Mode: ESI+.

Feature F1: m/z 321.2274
81.0701 / 33 C6H9+
89.0597 / 55 C4H9O2+
93.0699 / 32 C7H9+
95.0856 / 23 C7H11+
97.0648 / 18 C6H9O+
121.1012 / 54 C9H13+
133.0861 / 18 C6H13O3+ (C10H20O3 lost)
139.1118 / 100 C9H15O+ (C7H18O5 lost)
151.0965 / 19 C6H15O4+ (C10H18O2 lost)
183.1380 / 100
201.1483 / 19 C11H21O3+ (C5H12O3 lost)
275.1639 / 17
289.2014 / 32 C15H29O5+ (CH4O lost)
303.1588 / 25
-> Likely formula C16H32O6 ([M+H]+, ion C16H33O6+). tR 8.1 min.

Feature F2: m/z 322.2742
98.0601 / 11 C5H8NO+
101.0598 / 92 C5H9O2+
116.0707 / 14 C5H10NO2+
118.0863 / 67 C5H12NO2+
130.0863 / 48 C6H12NO2+ (C14H24 lost)
166.1591 / 9 C11H20N+ (C9H16O2 lost)
184.1334 / 60 C10H18NO2+ (C10H18 lost)
186.1490 / 47 C10H20NO2+ (C10H16 lost)
187.1118 / 27
198.1491 / 21 C11H20NO2+ (C9H16 lost)
234.1127 / 14
252.1960 / 41 C15H26NO2+ (C5H10 lost)
254.2116 / 95 C15H28NO2+ (C5H8 lost)
322.2739 / 100 C20H36NO2+ (precursor)
-> Likely formula C20H35NO2 ([M+H]+, ion C20H36NO2+). tR 8.2 min.

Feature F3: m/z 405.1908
105.0698 / 26 C8H9+
107.0856 / 27 C8H11+
109.0649 / 28 C7H9O+
119.0855 / 33 C9H11+
133.1013 / 27 C10H13+
145.1012 / 28 C11H13+
157.1011 / 27 C12H13+
159.0806 / 29 C11H11O+
173.0962 / 30 C12H13O+
327.1584 / 31 C20H23O4+ (C2H6O3 lost)
341.1751 / 33 C21H25O4+ (CH2O2 + H2O lost)
369.1678 / 28
387.1785 / 44
405.1897 / 100 C22H29O7+ (precursor)
-> Likely formula C22H28O7 ([M+H]+, ion C22H29O7+). tR 7.3 min.

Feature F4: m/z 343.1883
83.0857 / 50 C6H11+
89.0598 / 13 C4H9O2+
98.9843 / 100 H4O4P+
101.0962 / 54 C6H13O+
119.0857 / 5 C9H11+
124.9999 / 34 C2H6O4P+
143.0105 / 88 C2H8O5P+
169.0261 / 8 C4H10O5P+ (C10H22O2 lost)
187.0369 / 9 C4H12O6P+ (C10H20O lost)
199.0732 / 27 C6H16O5P+ (C8H16O2 lost)
243.0995 / 84 C8H20O6P+ (C6H12O lost)
297.1845 / 5
325.1794 / 7
343.1896 / 24 C14H32O7P+ (precursor)
-> [M+H]+ of C14H31O7P; best candidate, uncertain: bis(2-butoxyethyl) 2-hydroxyethyl phosphate, CCCCOCCOP(=O)(OCCO)OCCOCCCC. Likely class: Organic phosphoric acids and derivatives. tR 8.2 min.
Candidates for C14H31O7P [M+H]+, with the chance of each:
  bis(2-butoxyethyl) 2-hydroxyethyl phosphate, CCCCOCCOP(=O)(OCCO)OCCOCCCC 62%
  CCCCOCCOCCOP(=O)(O)OCCOCCCC (in silico) 5%
  something else 33%

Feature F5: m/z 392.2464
86.9900 / 14 C3H3OS+
93.0698 / 14 C7H9+
109.0649 / 14 C7H9O+
111.1169 / 100 C8H15+
119.0163 / 70 C4H7O2S+
119.0857 / 14 C9H11+
149.0234 / 50 C8H5O3+
150.0271 / 22
247.1364 / 54 C12H23O3S+ (C7H15NO2 lost)
311.1641 / 14
329.1756 / 17
357.1701 / 25
374.2039 / 17
375.1797 / 31
-> Best ion formula, uncertain: C19H38NO5S+. tR 8.2 min.

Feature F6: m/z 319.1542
145.1013 / 35 C11H13+ (C7H10O5 lost)
157.1013 / 36 C12H13+ (C6H10O5 lost)
159.1170 / 35 C12H15+ (C6H8O5 lost)
171.1169 / 48 C13H15+ (C5H8O5 lost)
185.1324 / 32 C14H17+ (C4H6O5 lost)
213.1275 / 35 C15H17O+ (C3H6O4 lost)
241.1228 / 34 C16H17O2+ (C2H6O3 lost)
255.1382 / 32 C17H19O2+ (CH2O2 + H2O lost)
259.1333 / 42 C16H19O3+ (C2H4O2 lost)
273.1490 / 44 C17H21O3+ (CH2O2 lost)
273.1848 / 32
301.1440 / 55 C18H21O4+ (H2O lost)
301.1800 / 59
319.1538 / 100 C18H23O5+ (precursor)
-> Composition C18H23O5+; not identified further. tR 7.5 min.

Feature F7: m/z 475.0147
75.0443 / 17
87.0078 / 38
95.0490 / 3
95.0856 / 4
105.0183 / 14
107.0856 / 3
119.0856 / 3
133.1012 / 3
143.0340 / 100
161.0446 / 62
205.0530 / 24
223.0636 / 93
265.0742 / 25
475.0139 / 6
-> Reads as metal adduct ion. tR 7.6 min.

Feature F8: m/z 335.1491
119.0856 / 42 C9H11+
145.1012 / 45 C11H13+ (C7H10O6 lost)
173.0961 / 43 C12H13O+ (C6H10O5 lost)
187.1118 / 42 C13H15O+ (C5H8O5 lost)
229.1224 / 45 C15H17O2+ (C3H6O4 lost)
243.1379 / 44 C16H19O2+ (C2H4O4 lost)
257.1537 / 50 C17H21O2+ (CH2O4 lost)
271.1694 / 69
289.1436 / 46 C17H21O4+ (CH2O2 lost)
289.1800 / 47
299.1645 / 60
317.1383 / 48 C18H21O5+ (H2O lost)
317.1748 / 100
335.1479 / 86 C18H23O6+ (precursor)
-> Composition C18H23O6+; not identified further. tR 7.3 min.

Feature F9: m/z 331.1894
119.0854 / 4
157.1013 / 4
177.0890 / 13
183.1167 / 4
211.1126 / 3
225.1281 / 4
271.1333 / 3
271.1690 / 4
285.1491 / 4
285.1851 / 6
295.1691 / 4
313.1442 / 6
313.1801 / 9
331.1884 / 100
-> Precursor loses H2O to 313.1801, 2 H2O to 295.1691, CH2O2 to 285.1851, C2H4O2 to 271.1690. By mass alone: 157.1013 C12H13+, 119.0854 C9H11+. No formula scored well. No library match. tR 7.9 min.

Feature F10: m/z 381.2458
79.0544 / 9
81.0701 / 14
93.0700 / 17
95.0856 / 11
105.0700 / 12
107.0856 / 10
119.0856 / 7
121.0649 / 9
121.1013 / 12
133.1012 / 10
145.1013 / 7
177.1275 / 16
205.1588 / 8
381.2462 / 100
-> Ranked ion formulas (unconfirmed): C22H37O3S+ (100% of fragment height). Assuming C22H37O3S+: assigned ions: 205.1588 C14H21O+, 177.1275 C12H17O+, 145.1013 C11H13+, 133.1012 C10H13+, 121.1013 C9H13+, 121.0649 C8H9O+, 119.0856 C9H11+, 107.0856 C8H11+, 105.0700 C8H9+, 95.0856 C7H11+, 93.0700 C7H9+, 81.0701 C6H9+, 79.0544 C6H7+. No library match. tR 8.4 min.

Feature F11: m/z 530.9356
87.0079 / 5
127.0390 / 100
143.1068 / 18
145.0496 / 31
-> By mass alone: 145.0496 C6H9O4+, 143.1068 C8H15O2+, 127.0390 C6H7O3+, 87.0079 C3H3O3+. No formula scored well. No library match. tR 7.7 min.

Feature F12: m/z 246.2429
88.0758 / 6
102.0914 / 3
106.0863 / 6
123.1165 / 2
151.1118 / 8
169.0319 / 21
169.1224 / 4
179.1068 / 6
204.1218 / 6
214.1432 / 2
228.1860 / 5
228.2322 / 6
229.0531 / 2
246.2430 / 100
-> Composition C14H32NO2+; not identified further. tR 7.4 min.

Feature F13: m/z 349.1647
119.0857 / 36 C9H11+
151.0754 / 45 C9H11O2+ (C10H14O4 lost)
171.1167 / 36 C13H15+ (C6H10O6 lost)
229.1224 / 36 C15H17O2+ (C4H8O4 lost)
243.1383 / 50 C16H19O2+ (C3H6O4 lost)
257.1539 / 47 C17H21O2+ (C2H4O4 lost)
271.1332 / 45 C17H19O3+ (C2H6O3 lost)
285.1490 / 49 C18H21O3+ (CH2O2 + H2O lost)
285.1850 / 42
303.1592 / 51 C18H23O4+ (CH2O2 lost)
313.1801 / 40
331.1538 / 64 C19H23O5+ (H2O lost)
331.1909 / 66
349.1636 / 100 C19H25O6+ (precursor)
-> Composition C19H25O6+; not identified further. tR 7.4 min.

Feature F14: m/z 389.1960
107.0856 / 30 C8H11+
109.0648 / 29 C7H9O+
119.0855 / 31 C9H11+
145.1012 / 28 C11H13+
157.1012 / 26 C12H13+
171.1166 / 27 C13H15+
255.1125 / 59
283.1077 / 31
287.1387 / 65
325.1807 / 30 C21H25O3+ (CH2O2 + H2O lost)
343.1916 / 37
361.1746 / 28
371.1856 / 50 C22H27O5+ (H2O lost)
389.1955 / 100 C22H29O6+ (precursor)
-> Best ion formula, uncertain: C22H29O6+. tR 7.7 min.

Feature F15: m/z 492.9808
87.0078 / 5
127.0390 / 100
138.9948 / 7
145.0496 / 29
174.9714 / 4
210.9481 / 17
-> By mass alone: 145.0496 C6H9O4+, 127.0390 C6H7O3+, 87.0078 C3H3O3+. No formula scored well. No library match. tR 7.6 min.

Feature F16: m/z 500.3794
99.0805 / 4 C6H11O+
101.0961 / 4 C6H13O+
115.0754 / 15 C6H11O2+
117.0911 / 100 C6H13O2+
131.0704 / 4 C6H11O3+
175.1330 / 40 C9H19O3+
233.1749 / 13 C12H25O4+
291.2169 / 3
483.3523 / 4
-> Likely PPG (8), CC(O)COC(C)COC(C)COC(C)COC(C)COC(C)COC(C)COC(C)CO (C24H50O9, [M+NH4]+). Likely class: Organooxygen compounds. tR 7.8 min.
Candidates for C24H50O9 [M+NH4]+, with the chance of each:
  PPG (8), CC(O)COC(C)COC(C)COC(C)COC(C)COC(C)COC(C)COC(C)CO 77%
  OCCCOCCCOCCCOCCCOCCCOCCCOCCCOCCCO 5%
  CC(O)COC(C)COC(C)COC(C)COCC(C)OCC(C)OCC(C)OCC(C)O 4%
  something else 14%

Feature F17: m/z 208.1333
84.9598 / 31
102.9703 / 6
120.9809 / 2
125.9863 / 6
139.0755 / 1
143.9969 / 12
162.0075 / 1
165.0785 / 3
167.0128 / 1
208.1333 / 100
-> Best ion formula, uncertain: C12H18NO2+. Another ion of the same compound would help confirm this. tR 8.1 min.

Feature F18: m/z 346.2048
110.0601 / 33 C6H8NO+
128.0706 / 20 C6H10NO2+
135.0804 / 46 C9H11O+
135.1166 / 5 C10H15+
136.0839 / 37
158.0635 / 32 C7H12NOS+ (C10H20O3 lost)
159.0474 / 9 C7H11O2S+ (C10H21NO2 lost)
176.0740 / 100 C7H14NO2S+ (C10H18O2 lost)
194.0846 / 64 C7H16NO3S+ (C10H16O lost)
234.1126 / 12
235.1160 / 26 C14H19OS+ (C3H13NO3 lost)
298.2014 / 39 C16H28NO4+ (CH4S lost)
328.1942 / 22 C17H30NO3S+ (H2O lost)
346.2049 / 47 C17H32NO4S+ (precursor)
-> Best ion formula, uncertain: C17H32NO4S+. This scan alone may not settle the call. tR 8.1 min.

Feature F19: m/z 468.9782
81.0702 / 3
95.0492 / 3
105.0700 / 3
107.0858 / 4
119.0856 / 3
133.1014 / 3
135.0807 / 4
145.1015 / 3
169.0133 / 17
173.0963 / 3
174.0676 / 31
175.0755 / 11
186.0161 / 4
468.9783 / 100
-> By mass alone: 145.1015 C11H13+, 135.0807 C9H11O+, 133.1014 C10H13+, 119.0856 C9H11+, 107.0858 C8H11+, 105.0700 C8H9+, 95.0492 C6H7O+, 81.0702 C6H9+. No formula scored well. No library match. tR 8.2 min.

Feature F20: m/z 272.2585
87.0442 / 19 C4H7O2+ (C12H27N lost)
114.0914 / 1 C6H12NO+ (C10H22O lost)
119.0858 / 1
132.1019 / 1 C6H14NO2+ (C10H20 lost)
186.2218 / 21 C12H28N+ (C4H6O2 lost)
237.1494 / 1
272.2589 / 100 C16H34NO2+ (precursor)
-> [M]+ of C16H34NO2; probably 3-carboxypropyl-decyl-dimethylazanium, CCCCCCCCCC[N+](C)(C)CCCC(=O)O or a near isomer. Likely class: Fatty Acyls. tR 8.0 min.
Candidates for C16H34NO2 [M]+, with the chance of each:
  3-carboxypropyl-decyl-dimethylazanium, CCCCCCCCCC[N+](C)(C)CCCC(=O)O 76%
  something else 24%

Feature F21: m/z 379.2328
97.1013 / 8 C7H13+
107.0856 / 8 C8H11+
125.0962 / 11 C8H13O+
135.0804 / 6 C9H11O+
145.1010 / 6 C11H13+
157.1013 / 6 C12H13+
171.1167 / 6 C13H15+
229.1435 / 100 C12H21O4+ (C6H14O4 lost)
241.1227 / 5
255.1384 / 5
301.1432 / 6
315.1589 / 6
319.1542 / 6
361.1642 / 6
-> [M+H]+ of C18H34O8; a weak lead is O=C(O)CCCCCCCCC(=O)OCCOCCOCCOCCO or something close to it. tR 7.7 min.
Candidates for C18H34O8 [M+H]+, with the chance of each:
  O=C(O)CCCCCCCCC(=O)OCCOCCOCCOCCO 29%
  something else 71%

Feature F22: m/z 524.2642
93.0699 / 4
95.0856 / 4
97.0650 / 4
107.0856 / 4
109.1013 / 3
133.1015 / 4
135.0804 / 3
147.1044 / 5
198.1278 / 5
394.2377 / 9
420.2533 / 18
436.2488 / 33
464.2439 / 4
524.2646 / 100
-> Precursor loses C2H4O2 to 464.2439. Ranked ion formulas (unconfirmed): C30H38NO7+ (100% of fragment height). If right, neutral C30H37NO7, [M+H]+. Assuming C30H38NO7+: main product ions: 464.2439 C28H34NO5+, 436.2488 C27H34NO4+, 420.2533 C27H34NO3+, 394.2377 C25H32NO3+, 198.1278 C14H16N+, 135.0804 C9H11O+, 133.1015 C10H13+, 109.1013 C8H13+, 107.0856 C8H11+, 97.0650 C6H9O+, 95.0856 C7H11+, 93.0699 C7H9+. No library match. tR 8.4 min.

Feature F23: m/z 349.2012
159.1171 / 27 C12H15+ (C8H14O5 lost)
171.1169 / 26 C13H15+ (C7H14O5 lost)
229.1226 / 29 C15H17O2+ (C5H12O3 lost)
243.1383 / 34 C16H19O2+ (C4H10O3 lost)
257.1543 / 26 C17H21O2+ (C3H8O3 lost)
271.1331 / 29 C17H19O3+ (C3H10O2 lost)
285.1488 / 34 C18H21O3+ (C2H8O2 lost)
285.1849 / 29 C19H25O2+ (CH2O2 + H2O lost)
289.1439 / 26 C17H21O4+ (C3H8O lost)
303.1595 / 38 C18H23O4+ (C2H6O lost)
313.1800 / 31 C20H25O3+ (2 H2O lost)
331.1537 / 45
331.1910 / 50 C20H27O4+ (H2O lost)
349.2011 / 100 C20H29O5+ (precursor)
-> Likely formula C20H28O5 ([M+H]+, ion C20H29O5+). tR 7.6 min.

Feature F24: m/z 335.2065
97.1012 / 11 C7H13+
107.0856 / 10 C8H11+
125.0961 / 16 C8H13O+
135.0804 / 7 C9H11O+
159.1168 / 7 C12H15+ (C4H16O7 lost)
215.1274 / 10 C11H19O4+ (C5H12O3 lost)
229.1232 / 8
229.1432 / 100 C12H21O4+ (C4H10O3 lost)
257.1531 / 7
271.1687 / 11
289.1790 / 8
299.1635 / 8
317.1378 / 8
317.1741 / 14
-> [M+H]+ of C16H30O7; a weak lead is O=C(O)CCCCCCCCC(=O)OCCOCCOCCO or something close to it. tR 7.6 min.
Candidates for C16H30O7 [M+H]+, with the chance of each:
  O=C(O)CCCCCCCCC(=O)OCCOCCOCCO 10%
  something else 90%

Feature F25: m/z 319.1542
119.0856 / 31 C9H11+
145.1012 / 31 C11H13+ (C7H10O5 lost)
159.1169 / 32 C12H15+ (C6H8O5 lost)
171.1169 / 43 C13H15+ (C5H8O5 lost)
185.1325 / 32 C14H17+ (C4H6O5 lost)
241.1227 / 30 C16H17O2+ (C2H6O3 lost)
259.1335 / 30 C16H19O3+ (C2H4O2 lost)
273.1489 / 36 C17H21O3+ (CH2O2 lost)
273.1850 / 32
283.1696 / 32
301.1438 / 44 C18H21O4+ (H2O lost)
301.1800 / 59
301.2166 / 36
319.1537 / 100 C18H23O5+ (precursor)
-> Composition C18H23O5+; not identified further. tR 7.9 min.

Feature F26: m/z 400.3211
81.0701 / 8 C6H9+
93.0697 / 7 C7H9+
95.0856 / 9 C7H11+
119.0857 / 9 C9H11+
145.1013 / 8 C11H13+
159.1171 / 8 C12H15+
302.2487 / 29 C20H32NO+ (C6H10O lost)
305.1394 / 9
333.1341 / 8
351.1449 / 12
365.1575 / 12
365.1996 / 8
382.3109 / 18 C26H40NO+ (H2O lost)
400.3231 / 100 C26H42NO2+ (precursor)
-> Best ion formula, uncertain: C26H42NO2+. tR 7.7 min.

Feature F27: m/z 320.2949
91.0543 / 21 C7H7+
95.0853 / 1 C7H11+
157.0860 / 2
228.2324 / 11 C14H30NO+ (C7H8 lost)
257.1546 / 1
260.1344 / 1
274.1540 / 1
274.1811 / 1
279.1580 / 1
285.1494 / 1
302.1444 / 2
302.1791 / 2
303.1601 / 2
320.2948 / 100 C21H38NO+ (precursor)
-> Likely formula C21H38NO ([M]+, ion C21H38NO+). Likely class: Benzene and substituted derivatives. This scan alone may not settle the call. tR 7.8 min.
Candidates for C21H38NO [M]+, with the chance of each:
  benzyl-(12-hydroxydodecyl)-dimethylazanium, C[N+](C)(CCCCCCCCCCCCO)Cc1ccccc1 43%
  benzyl-(2-hydroxydodecyl)-dimethylazanium, CCCCCCCCCCC(O)C[N+](C)(C)Cc1ccccc1 11%
  benzyl-(11-hydroxydodecyl)-dimethylazanium, CC(O)CCCCCCCCCC[N+](C)(C)Cc1ccccc1 9%
  something else 37%

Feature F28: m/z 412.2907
89.0598 / 56 C4H9O2+
97.1013 / 56 C7H13+
107.0857 / 17 C8H11+
125.0962 / 84 C8H13O+
133.0860 / 42 C6H13O3+
157.1224 / 22 C9H17O2+
169.1224 / 100 C10H17O2+
187.1330 / 17 C10H19O3+
231.1589 / 15
275.1868 / 13
363.2383 / 37 C18H35O7+ (CH7NO lost)
377.1590 / 15
377.1969 / 19
412.2862 / 19 C19H42NO8+ (precursor)
-> Likely formula C19H38O8 ([M+NH4]+, ion C19H42NO8+). This scan alone may not settle the call. tR 7.5 min.
Candidates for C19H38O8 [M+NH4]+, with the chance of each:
  CCCCOCCOCCOCCOCCOCCOCCC(=O)OCC 33%
  CCC(C)COCCOCCOCCOCCOCCOCCC(=O)OC 3%
  something else 64%

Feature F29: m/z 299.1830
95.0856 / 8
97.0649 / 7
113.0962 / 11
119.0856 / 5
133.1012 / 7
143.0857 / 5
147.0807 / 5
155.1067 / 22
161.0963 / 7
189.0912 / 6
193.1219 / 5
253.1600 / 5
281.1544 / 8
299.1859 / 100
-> By mass alone: 143.0857 C11H11+, 133.1012 C10H13+, 119.0856 C9H11+, 113.0962 C7H13O+, 97.0649 C6H9O+, 95.0856 C7H11+. Ranked ion formulas (unconfirmed): C14H28NaO5+ (81% of fragment height). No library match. tR 7.9 min.

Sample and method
Source given for the study: environmental samples
Acquired on: Q Exactive
Material: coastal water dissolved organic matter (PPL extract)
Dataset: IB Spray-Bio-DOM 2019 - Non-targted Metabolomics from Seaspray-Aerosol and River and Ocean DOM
